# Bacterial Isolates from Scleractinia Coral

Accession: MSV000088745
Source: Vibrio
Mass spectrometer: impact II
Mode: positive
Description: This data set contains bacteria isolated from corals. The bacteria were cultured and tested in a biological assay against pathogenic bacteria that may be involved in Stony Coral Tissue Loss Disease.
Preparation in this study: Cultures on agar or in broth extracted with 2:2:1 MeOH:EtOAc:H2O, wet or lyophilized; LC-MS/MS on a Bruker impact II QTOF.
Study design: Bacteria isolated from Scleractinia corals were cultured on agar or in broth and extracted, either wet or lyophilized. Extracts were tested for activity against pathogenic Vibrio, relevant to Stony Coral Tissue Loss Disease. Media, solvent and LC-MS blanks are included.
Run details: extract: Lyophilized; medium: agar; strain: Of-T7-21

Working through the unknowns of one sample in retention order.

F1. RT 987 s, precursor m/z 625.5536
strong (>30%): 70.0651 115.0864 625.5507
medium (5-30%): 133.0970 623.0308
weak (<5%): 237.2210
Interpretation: Best ion formula, uncertain: C37H73N2O5+. Likely class: Carboxylic acids and derivatives.
Fragment ions: 70.0651 C4H8N+ | 115.0864 C5H11N2O+ | 133.0970 C5H13N2O2+ | 625.5507 C37H73N2O5+ (precursor)
Possible structures for C37H72N2O5 [M+H]+ (probability): 5-amino-2-(9-decanoyloxydocosanoylamino)pentanoic acid, CCCCCCCCCCCCCC(CCCCCCCC(=O)NC(CCCN)C(=O)O)OC(=O)CCCCCCCCC: 24% | 5-amino-2-(9-undecanoyloxyhenicosanoylamino)pentanoic acid, CCCCCCCCCCCCC(CCCCCCCC(=O)NC(CCCN)C(=O)O)OC(=O)CCCCCCCCCC: 7% | 5-amino-2-(9-dodecanoyloxyicosanoylamino)pentanoic acid, CCCCCCCCCCCC(=O)OC(CCCCCCCCCCC)CCCCCCCC(=O)NC(CCCN)C(=O)O: 6% | 5-amino-2-(9-tridecanoyloxynonadecanoylamino)pentanoic acid, CCCCCCCCCCCCC(=O)OC(CCCCCCCCCC)CCCCCCCC(=O)NC(CCCN)C(=O)O: 4% | CCCCCCCCCCCCCC(=O)OC(CCCCCCCCC)CCCCCCCC(=O)NC(CCCN)C(=O)O: 4% | something else: 55%

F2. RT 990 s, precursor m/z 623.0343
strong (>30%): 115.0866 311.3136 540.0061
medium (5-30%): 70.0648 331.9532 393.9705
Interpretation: By mass alone: 115.0866 C5H11N2O+, 70.0648 C4H8N+. Commonly read as 70.0648 (proline immonium), though other structures fit. No confident formula. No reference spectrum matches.

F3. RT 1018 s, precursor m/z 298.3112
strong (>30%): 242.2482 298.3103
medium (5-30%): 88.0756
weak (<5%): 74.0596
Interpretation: C19H40NO+; most likely C19H39NO as [M+H]+. No structure assigned.
Fragment ions: 74.0596 C3H8NO+ | 88.0756 C4H10NO+ | 242.2482 C15H32NO+ loss of C4H8 | 298.3103 C19H40NO+ (precursor)

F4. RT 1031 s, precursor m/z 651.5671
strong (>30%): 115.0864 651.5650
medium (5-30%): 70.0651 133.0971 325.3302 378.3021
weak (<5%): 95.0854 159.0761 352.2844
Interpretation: Tentatively CCCCCCCCC=CCCCCCCCCCCCC(=O)OC(CCCCC)CCCCCC(=O)NC(CCCN)C(=O)O or a related isomer (C39H74N2O5, [M+H]+). Likely class: Carboxylic acids and derivatives.
Fragment ions: 70.0651 C4H8N+ | 95.0854 C7H11+ | 115.0864 C5H11N2O+ | 133.0971 C5H13N2O2+ | 159.0761 C6H11N2O3+ | 651.5650 C39H75N2O5+ (precursor)

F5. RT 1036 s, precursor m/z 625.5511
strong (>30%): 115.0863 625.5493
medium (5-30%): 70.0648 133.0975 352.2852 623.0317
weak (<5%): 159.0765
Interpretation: C37H73N2O5+; most likely C37H72N2O5 as [M+H]+. No structure assigned. Likely class: Carboxylic acids and derivatives.
Fragment ions: 70.0648 C4H8N+ | 115.0863 C5H11N2O+ | 133.0975 C5H13N2O2+ | 352.2852 C21H38NO3+ | 625.5493 C37H73N2O5+ (precursor)
Possible structures for C37H72N2O5 [M+H]+ (probability): CCCCCCCCCCCCCCCC(=O)OC(CCCCCCCCCCCCC)CC(=O)NC(CCCN)C(=O)O: 20% | CCCCCCCCCCCCCCCC(=O)OC(CCCCCCCC)CCCCCCC(=O)NC(CCCN)C(=O)O: 5% | something else: 75%

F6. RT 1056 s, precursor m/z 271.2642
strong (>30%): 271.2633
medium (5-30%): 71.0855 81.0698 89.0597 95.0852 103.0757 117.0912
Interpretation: C17H35O2+; most likely C17H34O2 as [M+H]+. No structure assigned. Likely class: Fatty Acyls.
Fragment ions: 71.0855 C5H11+ | 81.0698 C6H9+ | 95.0852 C7H11+ | 103.0757 C5H11O2+ | 117.0912 C6H13O2+ | 271.2633 C17H35O2+ (precursor)
Possible structures for C17H34O2 [M+H]+ (probability): FA 17:0, CCCCCCCCCCCCCCCCC(=O)O: 21% | Ethyl pentadecanoate, CCCCCCCCCCCCCCC(=O)OCC: 8% | something else: 71%

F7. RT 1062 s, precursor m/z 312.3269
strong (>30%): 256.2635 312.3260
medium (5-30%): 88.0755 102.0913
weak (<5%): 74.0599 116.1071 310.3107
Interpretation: C20H42NO+; most likely C20H41NO as [M+H]+. No structure assigned.
Fragment ions: 74.0599 C3H8NO+ | 88.0755 C4H10NO+ | 102.0913 C5H12NO+ | 116.1071 C6H14NO+ | 256.2635 C16H34NO+ loss of C4H8 | 312.3260 C20H42NO+ (precursor)
Possible structures for C20H41NO [M+H]+ (probability): Palmitamide, N-isobutyl-, CCCCCCCCCCCCCCCC(=O)NCC(C)C: 9% | N-butylhexadecanamide, CCCCCCCCCCCCCCCC(=O)NCCCC: 8% | something else: 83%

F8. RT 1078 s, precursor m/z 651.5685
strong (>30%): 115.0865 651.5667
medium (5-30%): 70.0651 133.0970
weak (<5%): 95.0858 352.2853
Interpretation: Tentatively CCCCCCCCC=CCCCCCCCC(=O)OC(CCCCCCCC)CCCCCCC(=O)NC(CCCN)C(=O)O or a related isomer (C39H74N2O5, [M+H]+). Likely class: Carboxylic acids and derivatives.
Fragment ions: 70.0651 C4H8N+ | 115.0865 C5H11N2O+ | 133.0970 C5H13N2O2+ | 352.2853 C21H38NO3+ | 651.5667 C39H75N2O5+ (precursor)
Possible structures for C39H74N2O5 [M+H]+ (probability): CCCCCCC=CCCCCCCCC(=O)OC(CCCCCCCCC)CCCCCCCC(=O)NC(CCCN)C(=O)O: 7% | CCCCCCCCC=CCCCCCCCC(=O)OC(CCCCCCCC)CCCCCCC(=O)NC(CCCN)C(=O)O: 7% | something else: 86%

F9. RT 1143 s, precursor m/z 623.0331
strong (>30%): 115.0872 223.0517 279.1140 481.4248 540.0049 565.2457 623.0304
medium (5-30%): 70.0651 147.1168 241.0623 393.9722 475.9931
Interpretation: By mass alone: 147.1168 C11H15+, 70.0651 C4H8N+. No confident formula. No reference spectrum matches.

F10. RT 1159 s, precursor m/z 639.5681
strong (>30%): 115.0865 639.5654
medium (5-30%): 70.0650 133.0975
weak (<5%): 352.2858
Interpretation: C38H75N2O5+; most likely C38H74N2O5 as [M+H]+. No structure assigned. Likely class: Carboxylic acids and derivatives.
Fragment ions: 70.0650 C4H8N+ | 115.0865 C5H11N2O+ | 133.0975 C5H13N2O2+ | 639.5654 C38H75N2O5+ (precursor)
Possible structures for C38H74N2O5 [M+H]+ (probability): CCCCCCCCCCCCCCCCC(=O)OC(CCCCCCCCCCCCC)CC(=O)NC(CCCN)C(=O)O (in silico): 8% | CCCCCCCCCCCCCCCCC(=O)OC(CCCCCCCC)CCCCCCC(=O)NC(CCCN)C(=O)O: 3% | CC(C)CCCCCCCCCCCCCC(=O)OC(CCCCCCCCCCC(C)C)CC(=O)NC(CCCN)C(=O)O (in silico): 3% | something else: 86%

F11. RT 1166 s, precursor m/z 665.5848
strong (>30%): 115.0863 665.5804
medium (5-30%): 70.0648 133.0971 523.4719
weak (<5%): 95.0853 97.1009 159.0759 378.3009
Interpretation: Tentatively CCCCCCCCCC=CCCCCCCCCCC(=O)OC(CCCCCC)CCCCCCC(=O)NC(CCCN)C(=O)O or a related isomer (C40H76N2O5, [M+H]+). Likely class: Carboxylic acids and derivatives.
Fragment ions: 70.0648 C4H8N+ | 95.0853 C7H11+ | 115.0863 C5H11N2O+ | 133.0971 C5H13N2O2+ | 378.3009 C23H40NO3+ | 523.4719 C33H63O4+ | 665.5804 C40H77N2O5+ (precursor)

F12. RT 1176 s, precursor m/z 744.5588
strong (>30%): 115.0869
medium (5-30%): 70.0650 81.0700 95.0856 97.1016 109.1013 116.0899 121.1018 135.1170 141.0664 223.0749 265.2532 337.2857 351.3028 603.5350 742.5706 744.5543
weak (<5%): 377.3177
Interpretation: Best ion formula, uncertain: C47H71N5NaO+. This scan alone may not settle the call.
Fragment ions: 70.0650 C4H8N+ | 81.0700 C6H9+ | 95.0856 C7H11+ | 97.1016 C7H13+ | 109.1013 C8H13+ | 115.0869 C5H11N2O+ | 121.1018 C9H13+ | 135.1170 C10H15+ | 265.2532 C18H33O+ | 744.5543 C47H71N5NaO+ (precursor)

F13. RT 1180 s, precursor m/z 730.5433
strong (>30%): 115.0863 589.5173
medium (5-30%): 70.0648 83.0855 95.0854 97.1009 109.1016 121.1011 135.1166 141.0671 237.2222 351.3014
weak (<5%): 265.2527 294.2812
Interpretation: By mass alone: 135.1166 C10H15+, 121.1011 C9H13+, 115.0863 C5H11N2O+, 109.1016 C8H13+, 97.1009 C7H13+, 95.0854 C7H11+, 83.0855 C6H11+, 70.0648 C4H8N+. No confident formula. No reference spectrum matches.

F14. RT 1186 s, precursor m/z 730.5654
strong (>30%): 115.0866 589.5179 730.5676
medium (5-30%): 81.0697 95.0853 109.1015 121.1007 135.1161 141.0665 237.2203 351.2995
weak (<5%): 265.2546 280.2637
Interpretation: By mass alone: 121.1007 C9H13+, 115.0866 C5H11N2O+, 109.1015 C8H13+, 95.0853 C7H11+, 81.0697 C6H9+. No confident formula. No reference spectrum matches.

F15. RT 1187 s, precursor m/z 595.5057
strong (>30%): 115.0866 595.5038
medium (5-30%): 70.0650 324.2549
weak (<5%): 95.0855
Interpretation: C35H67N2O5+; most likely C35H66N2O5 as [M+H]+. No structure assigned. Likely class: Carboxylic acids and derivatives.
Fragment ions: 70.0650 C4H8N+ | 115.0866 C5H11N2O+ | 595.5038 C35H67N2O5+ (precursor)
Possible structures for C35H66N2O5 [M+H]+ (probability): CCCCCCC=CCCCCCCCC(=O)OC(CCCCCC)CCCCCCC(=O)NC(CCCN)C(=O)O: 30% | CCCCC=CCCCCCCCC(=O)OC(CCCCCCCC)CCCCCCC(=O)NC(CCCN)C(=O)O: 7% | something else: 63%

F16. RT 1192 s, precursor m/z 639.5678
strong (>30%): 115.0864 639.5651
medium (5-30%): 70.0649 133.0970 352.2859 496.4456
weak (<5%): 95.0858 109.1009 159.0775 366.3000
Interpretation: C38H75N2O5+; most likely C38H74N2O5 as [M+H]+. No structure assigned. Likely class: Carboxylic acids and derivatives.
Fragment ions: 70.0649 C4H8N+ | 115.0864 C5H11N2O+ | 133.0970 C5H13N2O2+ | 366.3000 C22H40NO3+ | 639.5651 C38H75N2O5+ (precursor)
Possible structures for C38H74N2O5 [M+H]+ (probability): CCCCCCCCCCCCCCCCC(=O)OC(CCCCCCCCCCCCC)CC(=O)NC(CCCN)C(=O)O (in silico): 8% | CCCCCCCCCCCCCCCCC(=O)OC(CCCCCCCC)CCCCCCC(=O)NC(CCCN)C(=O)O: 3% | CC(C)CCCCCCCCCCCCCC(=O)OC(CCCCCCCCCCC(C)C)CC(=O)NC(CCCN)C(=O)O (in silico): 3% | something else: 86%

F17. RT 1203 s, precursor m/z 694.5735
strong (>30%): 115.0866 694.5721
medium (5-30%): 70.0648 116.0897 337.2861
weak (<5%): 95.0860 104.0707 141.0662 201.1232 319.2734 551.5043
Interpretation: By mass alone: 115.0866 C5H11N2O+, 70.0648 C4H8N+. Commonly read as 70.0648 (proline immonium), though other structures fit. Tentative formulas, best first: C40H76N3O6+ 0.27. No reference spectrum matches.

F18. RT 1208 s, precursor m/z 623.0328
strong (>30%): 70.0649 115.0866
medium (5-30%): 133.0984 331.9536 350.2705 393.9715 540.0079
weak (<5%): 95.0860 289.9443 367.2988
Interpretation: By mass alone: 115.0866 C5H11N2O+, 70.0649 C4H8N+. Commonly read as 70.0649 (proline immonium), though other structures fit. No confident formula. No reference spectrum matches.

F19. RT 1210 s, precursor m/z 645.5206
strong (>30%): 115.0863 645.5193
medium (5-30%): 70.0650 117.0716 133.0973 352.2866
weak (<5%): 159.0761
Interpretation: Tentatively CCC=CCC=CCC=CCC=CCCCCC(=O)OC(CCCCCCCC)CCCCCCC(=O)NC(CCCN)C(=O)O or a related isomer (C39H68N2O5, [M+H]+). Likely class: Carboxylic acids and derivatives.
Fragment ions: 70.0650 C4H8N+ | 115.0863 C5H11N2O+ | 133.0973 C5H13N2O2+ | 159.0761 C6H11N2O3+ | 645.5193 C39H69N2O5+ (precursor)
Possible structures for C39H68N2O5 [M+H]+ (probability): CCC=CCC=CCC=CCC=CCCCCC(=O)OC(CCCCCCCC)CCCCCCC(=O)NC(CCCN)C(=O)O: 34% | CCC=CCC=CCC=CCC=CCCCCCCC(=O)OC(CCCCCC)CCCCCCC(=O)NC(CCCN)C(=O)O: 4% | CCC=CCC=CCC=CCC=CCCC(=O)OC(CCCCCCCCC)CCCCCCCC(=O)NC(CCCN)C(=O)O: 4% | something else: 58%

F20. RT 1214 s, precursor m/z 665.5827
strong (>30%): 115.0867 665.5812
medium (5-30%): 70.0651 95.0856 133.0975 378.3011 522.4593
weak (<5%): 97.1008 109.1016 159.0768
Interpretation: Tentatively CCCCCCCCCC=CCCCCCCCCCC(=O)OC(CCCCCC)CCCCCCC(=O)NC(CCCN)C(=O)O or a related isomer (C40H76N2O5, [M+H]+). Likely class: Carboxylic acids and derivatives.
Fragment ions: 70.0651 C4H8N+ | 95.0856 C7H11+ | 97.1008 C7H13+ | 115.0867 C5H11N2O+ | 133.0975 C5H13N2O2+ | 378.3011 C23H40NO3+ | 665.5812 C40H77N2O5+ (precursor)

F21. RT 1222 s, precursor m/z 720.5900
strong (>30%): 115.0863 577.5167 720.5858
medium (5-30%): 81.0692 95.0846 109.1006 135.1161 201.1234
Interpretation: By mass alone: 115.0863 C5H11N2O+, 109.1006 C8H13+, 81.0692 C6H9+. Tentative formulas, best first: C42H78N3O6+ 0.09. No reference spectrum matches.

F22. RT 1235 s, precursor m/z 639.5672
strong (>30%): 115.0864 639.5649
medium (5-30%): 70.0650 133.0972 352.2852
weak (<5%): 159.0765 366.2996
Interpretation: C38H75N2O5+; most likely C38H74N2O5 as [M+H]+. No structure assigned. Likely class: Carboxylic acids and derivatives.
Fragment ions: 70.0650 C4H8N+ | 115.0864 C5H11N2O+ | 133.0972 C5H13N2O2+ | 352.2852 C21H38NO3+ | 639.5649 C38H75N2O5+ (precursor)
Possible structures for C38H74N2O5 [M+H]+ (probability): CCCCCCCCCCCCCCCCC(=O)OC(CCCCCCCCCCCCC)CC(=O)NC(CCCN)C(=O)O (in silico): 8% | CCCCCCCCCCCCCCCCC(=O)OC(CCCCCCCC)CCCCCCC(=O)NC(CCCN)C(=O)O: 3% | CC(C)CCCCCCCCCCCCCC(=O)OC(CCCCCCCCCCC(C)C)CC(=O)NC(CCCN)C(=O)O (in silico): 3% | something else: 86%

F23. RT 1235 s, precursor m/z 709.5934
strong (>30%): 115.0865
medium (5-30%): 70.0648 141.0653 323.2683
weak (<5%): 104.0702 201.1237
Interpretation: By mass alone: 141.0653 C6H9N2O2+, 115.0865 C5H11N2O+, 70.0648 C4H8N+. No confident formula. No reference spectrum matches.

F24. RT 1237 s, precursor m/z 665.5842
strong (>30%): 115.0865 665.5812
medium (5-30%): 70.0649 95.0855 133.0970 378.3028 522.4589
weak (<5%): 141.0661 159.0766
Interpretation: Tentatively CCCCCCCCCC=CCCCCCCCCCC(=O)OC(CCCCCC)CCCCCCC(=O)NC(CCCN)C(=O)O or a related isomer (C40H76N2O5, [M+H]+). Likely class: Carboxylic acids and derivatives.
Fragment ions: 70.0649 C4H8N+ | 95.0855 C7H11+ | 115.0865 C5H11N2O+ | 133.0970 C5H13N2O2+ | 159.0766 C6H11N2O3+ | 665.5812 C40H77N2O5+ (precursor)

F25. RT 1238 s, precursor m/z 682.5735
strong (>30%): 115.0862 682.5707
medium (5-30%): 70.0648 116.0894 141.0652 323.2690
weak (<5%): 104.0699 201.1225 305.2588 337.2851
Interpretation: By mass alone: 141.0652 C6H9N2O2+, 115.0862 C5H11N2O+, 70.0648 C4H8N+. Tentative formulas, best first: C39H76N3O6+ 0.38. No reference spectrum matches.
